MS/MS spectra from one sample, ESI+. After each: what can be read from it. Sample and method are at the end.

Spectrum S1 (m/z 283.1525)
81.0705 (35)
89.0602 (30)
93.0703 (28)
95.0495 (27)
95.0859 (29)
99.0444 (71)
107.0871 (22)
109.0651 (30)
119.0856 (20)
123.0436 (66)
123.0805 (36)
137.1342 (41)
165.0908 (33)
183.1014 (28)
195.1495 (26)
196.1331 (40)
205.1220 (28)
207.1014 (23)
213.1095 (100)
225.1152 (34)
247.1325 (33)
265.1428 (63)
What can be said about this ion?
Tentative composition C15H23O5+. This scan alone may not settle the call. Estimated probability 0.67. RT 148 s.
Annotated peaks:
247.1325 C15H19O3+ (2 H2O lost)
207.1014 C12H15O3+ (C3H8O2 lost)
205.1220 C13H17O2+ (C2H6O3 lost)
183.1014 C10H15O3+ (C5H8O2 lost)
165.0908 C10H13O2+ (C5H10O3 lost)
123.0805 C8H11O+ (C7H12O4 lost)
123.0436 C7H7O2+ (C8H16O3 lost)
119.0856 C9H11+ (C6H12O5 lost)
109.0651 C7H9O+ (C8H14O4 lost)
99.0444 C5H7O2+ (C10H16O3 lost)
95.0859 C7H11+ (C8H12O5 lost)
95.0495 C6H7O+ (C9H16O4 lost)
93.0703 C7H9+ (C8H14O5 lost)
89.0602 C4H9O2+ (C11H14O3 lost)
81.0705 C6H9+

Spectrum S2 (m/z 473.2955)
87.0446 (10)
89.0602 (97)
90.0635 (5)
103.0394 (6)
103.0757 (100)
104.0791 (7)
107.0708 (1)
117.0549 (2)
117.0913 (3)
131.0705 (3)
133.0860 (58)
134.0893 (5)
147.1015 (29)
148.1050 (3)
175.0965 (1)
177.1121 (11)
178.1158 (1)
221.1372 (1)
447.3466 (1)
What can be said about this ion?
[M+H]+ of C21H44O11; best candidate, uncertain: COCCOCCOCCOCCOCCOCCOCCOCCOCCOCCO. Estimated probability 0.61. RT 151 s.
Annotated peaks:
147.1015 C7H15O3+
103.0757 C5H11O2+
103.0394 C4H7O3+
89.0602 C4H9O2+
87.0446 C4H7O2+
Structure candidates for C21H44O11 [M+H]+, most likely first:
COCCOCCOCCOCCOCCOCCOCCOCCOCCOCCO (61%)
other (39%)

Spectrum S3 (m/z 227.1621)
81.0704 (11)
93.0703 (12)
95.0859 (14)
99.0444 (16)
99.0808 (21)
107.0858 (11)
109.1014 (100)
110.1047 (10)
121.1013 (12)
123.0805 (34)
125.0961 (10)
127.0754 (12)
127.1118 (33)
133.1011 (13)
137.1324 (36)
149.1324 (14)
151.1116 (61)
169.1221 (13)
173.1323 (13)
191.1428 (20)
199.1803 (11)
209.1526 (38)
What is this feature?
Ranked ion formulas (unconfirmed): C11H24NaO3+ (score 0.11, explains 77%). Neutral losses: H2O to 209.1526. RT 151 s.

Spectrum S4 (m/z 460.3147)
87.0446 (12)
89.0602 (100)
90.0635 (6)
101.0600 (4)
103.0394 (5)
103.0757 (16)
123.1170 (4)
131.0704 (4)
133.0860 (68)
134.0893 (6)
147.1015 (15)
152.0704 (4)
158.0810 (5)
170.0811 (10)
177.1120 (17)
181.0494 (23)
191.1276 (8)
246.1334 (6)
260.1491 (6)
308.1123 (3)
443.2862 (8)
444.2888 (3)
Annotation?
Small ions: 147.1015 C7H15O3+, 103.0757 C5H11O2+, 103.0394 C4H7O3+, 89.0602 C4H9O2+, 87.0446 C4H7O2+. RT 152 s.

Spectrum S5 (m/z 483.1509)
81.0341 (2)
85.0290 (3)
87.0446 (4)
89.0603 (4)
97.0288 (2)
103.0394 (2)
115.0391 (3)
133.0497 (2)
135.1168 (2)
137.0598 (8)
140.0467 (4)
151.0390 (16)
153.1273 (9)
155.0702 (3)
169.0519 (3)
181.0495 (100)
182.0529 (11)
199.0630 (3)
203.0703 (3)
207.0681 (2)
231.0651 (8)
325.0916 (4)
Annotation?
[M+H]+ of C22H26O12; a weak lead is 4-Hydroxy-2-methoxyphenol 1-O-(6-O-syringoyl)glucoside, COc1cc(O)ccc1OC1OC(COC(=O)c2cc(OC)c(O)c(OC)c2)C(O)C(O)C1O or something close to it. Likely class: Tannins. Estimated probability 0.51. RT 153 s.
Annotated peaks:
231.0651 C13H11O4+
181.0495 C9H9O4+
153.1273 C10H17O+
151.0390 C8H7O3+
137.0598 C8H9O2+
87.0446 C4H7O2+
Structure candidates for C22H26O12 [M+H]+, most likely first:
COc1cc(OC2OC(COC(=O)c3cc(OC)c(O)c(OC)c3)C(O)C(O)C2O)ccc1O (13%)
4-Hydroxy-2-methoxyphenol 1-O-(6-O-syringoyl)glucoside, COc1cc(O)ccc1OC1OC(COC(=O)c2cc(OC)c(O)c(OC)c2)C(O)C(O)C1O (7%)
other (80%)

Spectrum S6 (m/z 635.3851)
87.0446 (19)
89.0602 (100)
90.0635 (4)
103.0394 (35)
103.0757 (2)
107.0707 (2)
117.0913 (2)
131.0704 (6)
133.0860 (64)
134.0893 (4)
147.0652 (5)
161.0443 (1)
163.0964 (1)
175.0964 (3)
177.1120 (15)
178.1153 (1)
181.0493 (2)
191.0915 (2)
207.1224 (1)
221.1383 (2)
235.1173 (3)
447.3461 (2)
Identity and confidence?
[M+H]+ of C28H58O15, probably HO-PEG14-OH, OCCOCCOCCOCCOCCOCCOCCOCCOCCOCCOCCOCCOCCOCCO. Estimated probability 0.81. RT 154 s.
Annotated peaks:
147.0652 C6H11O4+
131.0704 C6H11O3+
103.0394 C4H7O3+
89.0602 C4H9O2+ (*CCOCCO)
87.0446 C4H7O2+
Structure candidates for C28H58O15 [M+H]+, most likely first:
HO-PEG14-OH, OCCOCCOCCOCCOCCOCCOCCOCCOCCOCCOCCOCCOCCOCCO (81%)
other (19%)

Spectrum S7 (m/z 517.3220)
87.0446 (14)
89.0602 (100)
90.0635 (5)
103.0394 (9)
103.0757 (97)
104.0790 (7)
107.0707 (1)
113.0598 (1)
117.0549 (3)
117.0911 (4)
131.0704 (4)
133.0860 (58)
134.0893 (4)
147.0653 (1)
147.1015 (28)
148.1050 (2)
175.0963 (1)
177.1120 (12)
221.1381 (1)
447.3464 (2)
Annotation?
[M+H]+ of C23H48O12; best candidate, uncertain: COCCOCCOCCOCCOCCOCCOCCOCCOCCOCCOCCO. Estimated probability 0.70. RT 156 s.
Annotated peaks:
147.1015 C7H15O3+
103.0757 C5H11O2+
103.0394 C4H7O3+
89.0602 C4H9O2+
87.0446 C4H7O2+
Structure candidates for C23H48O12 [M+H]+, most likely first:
COCCOCCOCCOCCOCCOCCOCCOCCOCCOCCOCCO (70%)
other (30%)

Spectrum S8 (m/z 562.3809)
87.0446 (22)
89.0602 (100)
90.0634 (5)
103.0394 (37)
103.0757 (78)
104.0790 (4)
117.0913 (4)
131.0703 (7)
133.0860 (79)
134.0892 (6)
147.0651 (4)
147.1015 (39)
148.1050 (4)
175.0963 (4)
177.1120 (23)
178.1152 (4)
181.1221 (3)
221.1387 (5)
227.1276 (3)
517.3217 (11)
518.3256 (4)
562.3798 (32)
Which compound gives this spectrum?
Tentative composition C25H56NO12+. Estimated probability 0.70. RT 156 s.
Annotated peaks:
562.3798 C25H56NO12+ (precursor)
517.3217 C23H49O12+ (C2H7N lost)
221.1387 C10H21O5+
147.1015 C7H15O3+
131.0703 C6H11O3+
117.0913 C6H13O2+
103.0757 C5H11O2+
103.0394 C4H7O3+
89.0602 C4H9O2+
87.0446 C4H7O2+

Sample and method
Source: Homo sapiens
MS platform: Q Exactive
Preparation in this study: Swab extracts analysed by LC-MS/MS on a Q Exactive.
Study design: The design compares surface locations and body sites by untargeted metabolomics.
Area: left
Material: skin swab
Study: MS Human habitat Group 3
Tags: Human Habitats, Environmental Chemistry, GNPS, MS 2016
